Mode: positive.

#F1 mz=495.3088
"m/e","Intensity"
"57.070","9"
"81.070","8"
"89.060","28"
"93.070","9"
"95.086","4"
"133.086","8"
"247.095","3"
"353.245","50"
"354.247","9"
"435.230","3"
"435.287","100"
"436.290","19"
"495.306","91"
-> By mass alone: 93.070 C7H9+, 89.060 C4H9O2+, 81.070 C6H9+, 57.070 C4H9+. Commonly read as 89.060 (polyethylene glycol unit), though other structures fit. Retention time: 8.4 min.

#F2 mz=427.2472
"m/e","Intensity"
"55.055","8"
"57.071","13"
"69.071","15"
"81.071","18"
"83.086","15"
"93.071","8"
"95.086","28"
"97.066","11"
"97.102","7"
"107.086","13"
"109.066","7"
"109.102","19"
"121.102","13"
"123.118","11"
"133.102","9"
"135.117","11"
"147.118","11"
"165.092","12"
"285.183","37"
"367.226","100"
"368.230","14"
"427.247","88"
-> By mass alone: 109.102 C8H13+, 109.066 C7H9O+, 107.086 C8H11+, 97.102 C7H13+, 97.066 C6H9O+, 95.086 C7H11+, 93.071 C7H9+, 83.086 C6H11+, 81.071 C6H9+, 69.071 C5H9+, 57.071 C4H9+, 55.055 C4H7+. Retention time: 8.4 min.

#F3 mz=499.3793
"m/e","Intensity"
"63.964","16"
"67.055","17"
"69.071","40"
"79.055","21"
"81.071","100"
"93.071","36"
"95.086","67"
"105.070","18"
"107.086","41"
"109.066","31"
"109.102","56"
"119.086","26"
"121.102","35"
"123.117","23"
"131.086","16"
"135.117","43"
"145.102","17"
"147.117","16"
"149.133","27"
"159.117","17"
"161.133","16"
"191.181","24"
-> By mass alone: 161.133 C12H17+, 159.117 C12H15+, 149.133 C11H17+, 131.086 C10H11+, 119.086 C9H11+, 109.102 C8H13+, 109.066 C7H9O+, 107.086 C8H11+, 105.070 C8H9+, 95.086 C7H11+, 93.071 C7H9+, 81.071 C6H9+, 79.055 C6H7+, 69.071 C5H9+, 67.055 C5H7+. Retention time: 8.3 min.

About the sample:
Species: Euphorbiaceae
Mass spectrometer: Q-Exactive Plus
Preparation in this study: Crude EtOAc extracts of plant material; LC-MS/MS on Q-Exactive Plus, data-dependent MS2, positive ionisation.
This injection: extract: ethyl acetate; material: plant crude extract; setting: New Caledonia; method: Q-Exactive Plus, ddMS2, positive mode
Dataset: New Caledonian Euphorbiaceae part2
